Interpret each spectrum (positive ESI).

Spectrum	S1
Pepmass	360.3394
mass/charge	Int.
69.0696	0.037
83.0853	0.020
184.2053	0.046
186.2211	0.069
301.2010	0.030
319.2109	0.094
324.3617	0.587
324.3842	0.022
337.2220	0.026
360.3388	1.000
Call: Mass differences fit HCl to 324.3617. Fragments with one fitting formula: 69.0696 C5H9+. Ranked ion formulas (unconfirmed): C22H47ClN+ (64% of fragment height). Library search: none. Eluted at 2.2 min. Collision energy 35.

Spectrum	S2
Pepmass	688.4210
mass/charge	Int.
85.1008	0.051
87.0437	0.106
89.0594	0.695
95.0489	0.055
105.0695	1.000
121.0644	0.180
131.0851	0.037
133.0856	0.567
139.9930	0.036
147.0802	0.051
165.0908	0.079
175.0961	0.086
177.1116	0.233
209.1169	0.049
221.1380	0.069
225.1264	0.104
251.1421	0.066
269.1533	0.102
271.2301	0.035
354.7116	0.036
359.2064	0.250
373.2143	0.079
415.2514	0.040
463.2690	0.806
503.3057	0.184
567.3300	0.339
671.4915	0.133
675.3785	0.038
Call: Fragments with one fitting formula: 165.0908 C10H13O2+, 133.0856 C6H13O3+, 121.0644 C8H9O+, 105.0695 C8H9+, 95.0489 C6H7O+, 89.0594 C4H9O2+, 87.0437 C4H7O2+, 85.1008 C6H13+. Often a marker: 133.0856 (polyethylene glycol unit), 89.0594 (polyethylene glycol unit); isomers are possible. No formula scored well. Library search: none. The spectrum may be mixed. Eluted at 2.2 min. Collision energy 35.

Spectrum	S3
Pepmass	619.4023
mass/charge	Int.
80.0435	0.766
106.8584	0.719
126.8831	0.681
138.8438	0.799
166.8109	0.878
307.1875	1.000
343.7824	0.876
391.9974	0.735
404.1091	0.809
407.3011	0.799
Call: Ion formula C30H60NaO11+; adduct and structure open. This ion alone may not settle the call. The spectrum may be mixed. Eluted at 2.2 min. Collision energy 35.

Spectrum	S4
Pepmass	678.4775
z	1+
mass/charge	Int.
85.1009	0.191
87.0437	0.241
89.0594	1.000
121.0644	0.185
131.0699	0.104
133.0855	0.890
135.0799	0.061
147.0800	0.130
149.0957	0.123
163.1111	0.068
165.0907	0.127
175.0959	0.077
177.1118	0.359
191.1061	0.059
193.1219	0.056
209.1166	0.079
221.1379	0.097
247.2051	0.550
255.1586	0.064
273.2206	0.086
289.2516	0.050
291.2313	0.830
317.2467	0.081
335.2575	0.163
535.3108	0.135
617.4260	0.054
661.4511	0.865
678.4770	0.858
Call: Tentatively CCCCCCCCCc1ccc(OCCOCCOCCOCCOCCOCCOCCOCCOCCOCCO)cc1 or a related isomer (C35H64O11, [M+NH4]+). Class: Phenol ethers. Eluted at 2.2 min. Collision energy 35.
Assigned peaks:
m/z 85.1009 C6H13+
m/z 87.0437 C4H7O2+
m/z 89.0594 C4H9O2+
m/z 121.0644 C8H9O+
m/z 131.0699 C6H11O3+
m/z 133.0855 C6H13O3+
m/z 135.0799 C9H11O+
m/z 147.0800 C10H11O+
m/z 149.0957 C10H13O+
m/z 163.1111 C11H15O+
m/z 165.0907 C10H13O2+
m/z 175.0959 C8H15O4+
m/z 177.1118 C8H17O4+
m/z 191.1061 C12H15O2+
m/z 193.1219 C12H17O2+
m/z 209.1166 C12H17O3+
m/z 221.1379 C10H21O5+
m/z 247.2051 C17H27O+
m/z 255.1586 C14H23O4+
m/z 273.2206 C19H29O+
m/z 289.2516 C20H33O+
m/z 291.2313 C19H31O2+
m/z 317.2467 C21H33O2+
m/z 335.2575 C21H35O3+
m/z 535.3108 C26H47O11+
m/z 617.4260 C33H61O10+
m/z 661.4511 C35H65O11+
m/z 678.4770 C35H68NO11+ precursor
Ranked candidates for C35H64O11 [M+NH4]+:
CCCCCCCCCc1ccc(OCCOCCOCCOCCOCCOCCOCCOCCOCCOCCO)cc1 0.18
CCCCCCC(C)(C)c1ccc(OCCOCCOCCOCCOCCOCCOCCOCCOCCOCCO)cc1 0.14
CC(C)CC(C)CC(C)c1ccc(OCCOCCOCCOCCOCCOCCOCCOCCOCCOCCO)cc1 0.06
not listed 0.62

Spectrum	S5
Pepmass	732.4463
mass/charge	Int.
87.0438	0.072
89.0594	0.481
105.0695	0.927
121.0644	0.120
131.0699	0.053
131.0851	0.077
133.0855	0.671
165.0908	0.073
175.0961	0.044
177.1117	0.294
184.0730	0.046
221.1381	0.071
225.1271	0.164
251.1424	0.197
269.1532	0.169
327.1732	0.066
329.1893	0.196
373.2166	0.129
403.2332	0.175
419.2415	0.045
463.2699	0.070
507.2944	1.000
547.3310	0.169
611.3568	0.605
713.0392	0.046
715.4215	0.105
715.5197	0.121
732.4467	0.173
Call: Fragments with one fitting formula: 165.0908 C10H13O2+, 133.0855 C6H13O3+, 131.0851 C10H11+, 131.0699 C6H11O3+, 121.0644 C8H9O+, 105.0695 C8H9+, 89.0594 C4H9O2+, 87.0438 C4H7O2+. Often a marker: 133.0855 (polyethylene glycol unit), 89.0594 (polyethylene glycol unit); isomers are possible. No formula scored well. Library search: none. Eluted at 2.2 min. Collision energy 35.

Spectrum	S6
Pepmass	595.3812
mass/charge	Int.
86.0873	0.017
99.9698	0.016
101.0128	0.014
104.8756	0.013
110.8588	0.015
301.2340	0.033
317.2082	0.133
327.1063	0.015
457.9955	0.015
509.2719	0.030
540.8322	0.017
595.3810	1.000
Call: Tentatively CCCCCCCCCc1ccc(OCCOCCOCCOCCOCCOCCOCCOCCO)cc1 or a related isomer (C31H56O9, [M+Na]+). Class: Phenol ethers. This ion alone may not settle the call. Eluted at 2.2 min. Collision energy 35.
Assigned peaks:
m/z 317.2082 C18H30NaO3+
m/z 509.2719 C25H42NaO9+
m/z 595.3810 C31H56NaO9+ precursor

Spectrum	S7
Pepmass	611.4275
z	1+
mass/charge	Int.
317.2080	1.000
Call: Tentatively the lipid FA 18:3;O (C18H30O3, [2M+Na]+). This ion alone may not settle the call. Eluted at 2.2 min. Collision energy 35.
Assigned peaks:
m/z 317.2080 C18H30NaO3+

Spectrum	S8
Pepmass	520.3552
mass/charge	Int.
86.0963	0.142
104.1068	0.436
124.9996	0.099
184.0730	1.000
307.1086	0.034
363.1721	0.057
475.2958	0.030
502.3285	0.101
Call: Best ion formula, uncertain: C30H51NO4P+. This scan alone may not settle the call. Eluted at 2.2 min. Collision energy 35.
Assigned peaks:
m/z 124.9996 C2H6O4P+
m/z 184.0730 C5H15NO4P+
m/z 363.1721 C20H28O4P+

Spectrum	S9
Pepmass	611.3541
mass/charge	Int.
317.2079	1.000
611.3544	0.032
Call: Best ion formula, uncertain: C34H52NaO8+. This scan alone may not settle the call. Eluted at 2.2 min. Collision energy 35.
Assigned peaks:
m/z 317.2079 C18H30NaO3+
m/z 611.3544 C34H52NaO8+ precursor

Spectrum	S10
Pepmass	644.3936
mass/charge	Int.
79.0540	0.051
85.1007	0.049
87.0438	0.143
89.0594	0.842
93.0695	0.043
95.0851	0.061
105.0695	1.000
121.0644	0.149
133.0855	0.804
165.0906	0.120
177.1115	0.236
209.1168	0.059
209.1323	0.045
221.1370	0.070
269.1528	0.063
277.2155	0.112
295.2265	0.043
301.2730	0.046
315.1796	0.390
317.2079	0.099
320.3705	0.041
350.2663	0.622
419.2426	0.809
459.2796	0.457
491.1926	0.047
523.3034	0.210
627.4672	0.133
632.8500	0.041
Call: Fragments with one fitting formula: 133.0855 C6H13O3+, 121.0644 C8H9O+, 105.0695 C8H9+, 95.0851 C7H11+, 89.0594 C4H9O2+, 87.0438 C4H7O2+, 79.0540 C6H7+. Often a marker: 133.0855 (polyethylene glycol unit), 89.0594 (polyethylene glycol unit); isomers are possible. No formula scored well. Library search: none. The spectrum may be mixed. Eluted at 2.2 min. Collision energy 35.

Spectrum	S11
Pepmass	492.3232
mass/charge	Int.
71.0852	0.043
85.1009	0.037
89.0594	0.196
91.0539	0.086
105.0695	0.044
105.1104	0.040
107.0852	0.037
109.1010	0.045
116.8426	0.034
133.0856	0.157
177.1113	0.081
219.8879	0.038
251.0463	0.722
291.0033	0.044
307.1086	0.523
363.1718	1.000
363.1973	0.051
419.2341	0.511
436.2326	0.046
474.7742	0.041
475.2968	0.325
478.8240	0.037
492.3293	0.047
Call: Tentatively bis(2,4-ditert-butylphenyl) hydrogen phosphate, CC(C)(C)c1ccc(OP(=O)(O)Oc2ccc(C(C)(C)C)cc2C(C)(C)C)c(C(C)(C)C)c1 (C28H43O4P, [M+NH4]+). Class: Organic phosphoric acids and derivatives. The spectrum may be mixed. Eluted at 2.2 min. Collision energy 35.
Assigned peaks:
m/z 71.0852 C5H11+
m/z 91.0539 C7H7+
m/z 105.0695 C8H9+
m/z 109.1010 C8H13+
m/z 251.0463 C12H12O4P+
m/z 307.1086 C16H20O4P+
m/z 363.1718 C20H28O4P+
m/z 419.2341 C24H36O4P+
m/z 475.2968 C28H44O4P+
Ranked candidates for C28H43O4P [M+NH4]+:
bis(2,4-ditert-butylphenyl) hydrogen phosphate, CC(C)(C)c1ccc(OP(=O)(O)Oc2ccc(C(C)(C)C)cc2C(C)(C)C)c(C(C)(C)C)c1 0.60
bis(2,6-ditert-butylphenyl) hydrogen phosphate, CC(C)(C)c1cccc(C(C)(C)C)c1OP(=O)(O)Oc1c(C(C)(C)C)cccc1C(C)(C)C 0.04
bis(3,5-ditert-butylphenyl) hydrogen phosphate, CC(C)(C)c1cc(OP(=O)(O)Oc2cc(C(C)(C)C)cc(C(C)(C)C)c2)cc(C(C)(C)C)c1 0.03
not listed 0.33

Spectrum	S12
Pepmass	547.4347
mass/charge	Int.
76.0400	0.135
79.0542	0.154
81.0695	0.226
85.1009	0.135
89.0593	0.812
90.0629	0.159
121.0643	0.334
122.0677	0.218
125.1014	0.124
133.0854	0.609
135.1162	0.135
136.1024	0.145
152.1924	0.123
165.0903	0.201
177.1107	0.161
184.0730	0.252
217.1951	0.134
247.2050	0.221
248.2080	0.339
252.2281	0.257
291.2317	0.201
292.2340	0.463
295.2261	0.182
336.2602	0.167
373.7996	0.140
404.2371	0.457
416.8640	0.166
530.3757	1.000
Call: Fragments with one fitting formula: 135.1162 C10H15+, 133.0854 C6H13O3+, 121.0643 C8H9O+, 89.0593 C4H9O2+, 85.1009 C6H13+, 81.0695 C6H9+, 79.0542 C6H7+. Often a marker: 133.0854 (polyethylene glycol unit), 89.0593 (polyethylene glycol unit); isomers are possible. No formula scored well. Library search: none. The spectrum may be mixed. Eluted at 2.2 min. Collision energy 35.

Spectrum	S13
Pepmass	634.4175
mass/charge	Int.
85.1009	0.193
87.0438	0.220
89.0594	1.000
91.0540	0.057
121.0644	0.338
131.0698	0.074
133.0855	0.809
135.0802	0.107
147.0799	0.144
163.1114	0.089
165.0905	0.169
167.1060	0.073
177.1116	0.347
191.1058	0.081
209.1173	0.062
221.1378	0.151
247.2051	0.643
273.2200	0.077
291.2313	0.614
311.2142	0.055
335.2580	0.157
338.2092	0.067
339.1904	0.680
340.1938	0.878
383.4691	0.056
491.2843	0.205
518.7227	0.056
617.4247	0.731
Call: Fragments with one fitting formula: 163.1114 C11H15O+, 135.0802 C9H11O+, 133.0855 C6H13O3+, 131.0698 C6H11O3+, 121.0644 C8H9O+, 91.0540 C7H7+, 89.0594 C4H9O2+, 87.0438 C4H7O2+, 85.1009 C6H13+. Often a marker: 133.0855 (polyethylene glycol unit), 89.0594 (polyethylene glycol unit); isomers are possible. No formula scored well. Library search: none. The spectrum may be mixed. Eluted at 2.2 min. Collision energy 35.

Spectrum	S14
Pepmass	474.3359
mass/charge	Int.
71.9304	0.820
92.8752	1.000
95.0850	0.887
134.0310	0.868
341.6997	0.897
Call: Best ion formula, uncertain: C32H44NO2+. This scan alone may not settle the call. Eluted at 2.2 min. Collision energy 35.

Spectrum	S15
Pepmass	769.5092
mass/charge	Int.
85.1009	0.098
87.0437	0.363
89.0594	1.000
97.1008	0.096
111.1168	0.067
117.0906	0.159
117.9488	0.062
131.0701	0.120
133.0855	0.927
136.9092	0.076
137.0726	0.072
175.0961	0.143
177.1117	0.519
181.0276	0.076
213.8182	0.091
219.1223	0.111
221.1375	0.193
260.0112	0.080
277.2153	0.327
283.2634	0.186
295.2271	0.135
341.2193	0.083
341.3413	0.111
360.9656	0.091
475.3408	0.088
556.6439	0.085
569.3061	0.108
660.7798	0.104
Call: Fragments with one fitting formula: 133.0855 C6H13O3+, 131.0701 C6H11O3+, 117.0906 C6H13O2+, 111.1168 C8H15+, 97.1008 C7H13+, 89.0594 C4H9O2+, 87.0437 C4H7O2+, 85.1009 C6H13+. Often a marker: 133.0855 (polyethylene glycol unit), 89.0594 (polyethylene glycol unit); isomers are possible. No formula scored well. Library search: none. The spectrum may be mixed. Eluted at 2.2 min. Collision energy 35.

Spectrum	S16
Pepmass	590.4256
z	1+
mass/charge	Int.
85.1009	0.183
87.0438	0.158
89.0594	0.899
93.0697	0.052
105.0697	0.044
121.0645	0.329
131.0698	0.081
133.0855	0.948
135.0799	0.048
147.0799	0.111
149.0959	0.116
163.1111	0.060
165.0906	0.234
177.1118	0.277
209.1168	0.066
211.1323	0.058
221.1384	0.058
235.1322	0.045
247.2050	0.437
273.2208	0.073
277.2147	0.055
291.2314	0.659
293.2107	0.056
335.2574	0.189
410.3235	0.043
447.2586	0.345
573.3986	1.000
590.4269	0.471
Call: Tentatively CCCCCCCCCc1ccc(OCCOCCOCCOCCOCCOCCOCCOCCO)cc1 or a related isomer (C31H56O9, [M+NH4]+). Class: Phenol ethers. Eluted at 2.2 min. Collision energy 35.
Assigned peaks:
m/z 85.1009 C6H13+
m/z 87.0438 C4H7O2+
m/z 93.0697 C7H9+
m/z 105.0697 C8H9+
m/z 121.0645 C8H9O+
m/z 131.0698 C6H11O3+
m/z 135.0799 C9H11O+
m/z 147.0799 C10H11O+
m/z 149.0959 C10H13O+
m/z 163.1111 C11H15O+
m/z 165.0906 C10H13O2+
m/z 209.1168 C12H17O3+
m/z 211.1323 C12H19O3+
m/z 235.1322 C14H19O3+
m/z 247.2050 C17H27O+
m/z 273.2208 C19H29O+
m/z 277.2147 C18H29O2+
m/z 291.2314 C19H31O2+
m/z 293.2107 C18H29O3+
m/z 410.3235 C24H44NO4+
m/z 447.2586 C22H39O9+
m/z 573.3986 C31H57O9+
m/z 590.4269 C31H60NO9+ precursor
Ranked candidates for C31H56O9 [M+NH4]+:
CCCCCCCCCc1ccc(OCCOCCOCCOCCOCCOCCOCCOCCO)cc1 0.42
CCCCCCC(C)(C)c1ccc(OCCOCCOCCOCCOCCOCCOCCOCCO)cc1 0.07
CCC(C)CCC(CC)c1ccc(OCCOCCOCCOCCOCCOCCOCCOCCO)cc1 0.03
not listed 0.48

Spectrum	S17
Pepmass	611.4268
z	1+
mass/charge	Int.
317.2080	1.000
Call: Best ion formula, uncertain: C36H60NaO6+. This ion alone may not settle the call. Eluted at 2.2 min. Collision energy 35.
Assigned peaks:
m/z 317.2080 C18H30NaO3+

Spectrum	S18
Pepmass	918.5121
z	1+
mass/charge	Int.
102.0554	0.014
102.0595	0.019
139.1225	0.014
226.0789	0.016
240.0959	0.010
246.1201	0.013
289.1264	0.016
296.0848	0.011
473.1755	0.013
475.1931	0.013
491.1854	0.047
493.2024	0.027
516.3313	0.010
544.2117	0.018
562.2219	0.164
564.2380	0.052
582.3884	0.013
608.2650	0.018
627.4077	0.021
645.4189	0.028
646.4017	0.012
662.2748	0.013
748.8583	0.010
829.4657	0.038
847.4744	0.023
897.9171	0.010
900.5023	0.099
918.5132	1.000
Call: Tentatively Verucopeptin, CCC(C)CC(C)CC(C)C=C(C)C1OC(O)(C(C)(O)C(=O)NC2C(=O)N3NCCCC3C(=O)N(O)CC(=O)N(C)CC(=O)NCC(=O)N(C)CC(=O)OC2C(C)C)CCC1OC or a related isomer (C43H73N7O13, [M+Na]+). Eluted at 2.3 min. Collision energy 35.
Assigned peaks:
m/z 102.0554 C4H8NO2+
m/z 139.1225 C8H15N2+
m/z 226.0789 C7H13N3NaO4+
m/z 240.0959 C9H11N7Na+
m/z 246.1201 C11H17N3NaO2+
m/z 847.4744 C40H68N6NaO12+
m/z 900.5023 C43H71N7NaO12+
m/z 918.5132 C43H73N7NaO13+ precursor
Ranked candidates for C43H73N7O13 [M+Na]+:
Verucopeptin, CCC(C)CC(C)CC(C)C=C(C)C1OC(O)(C(C)(O)C(=O)NC2C(=O)N3NCCCC3C(=O)N(O)CC(=O)N(C)CC(=O)NCC(=O)N(C)CC(=O)OC2C(C)C)CCC1OC 0.41
CCC(C)CC(C)CC(C)C=C(C)C(O)C(CCC(=O)C(C)(O)C(=O)N1C(=O)CN(C)C(=O)CNC(=O)CN(C)C(=O)CN(O)C(=O)C2CCCNN2C(=O)C1C(O)C(C)C)OC 0.08
not listed 0.51

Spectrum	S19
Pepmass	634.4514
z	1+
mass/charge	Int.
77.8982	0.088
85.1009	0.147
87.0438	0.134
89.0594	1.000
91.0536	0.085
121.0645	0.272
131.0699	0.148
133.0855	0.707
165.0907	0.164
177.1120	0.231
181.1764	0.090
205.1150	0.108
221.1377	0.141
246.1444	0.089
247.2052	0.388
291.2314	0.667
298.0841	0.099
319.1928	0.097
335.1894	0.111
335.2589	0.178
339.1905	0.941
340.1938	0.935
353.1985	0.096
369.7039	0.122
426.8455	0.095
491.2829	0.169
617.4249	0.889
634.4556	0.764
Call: Mass differences fit NH3 to 617.4249. Fragments with one fitting formula: 165.0907 C10H13O2+, 133.0855 C6H13O3+, 131.0699 C6H11O3+, 121.0645 C8H9O+, 91.0536 C7H7+, 89.0594 C4H9O2+, 87.0438 C4H7O2+, 85.1009 C6H13+. Often a marker: 133.0855 (polyethylene glycol unit), 89.0594 (polyethylene glycol unit); isomers are possible. No formula scored well. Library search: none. Eluted at 2.3 min. Collision energy 35.

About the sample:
Mass spectrometer: Obitrap ID-X Tribrid
Method: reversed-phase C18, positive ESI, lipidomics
Run type: pooled QC
Sample metadata: material: Bone
Data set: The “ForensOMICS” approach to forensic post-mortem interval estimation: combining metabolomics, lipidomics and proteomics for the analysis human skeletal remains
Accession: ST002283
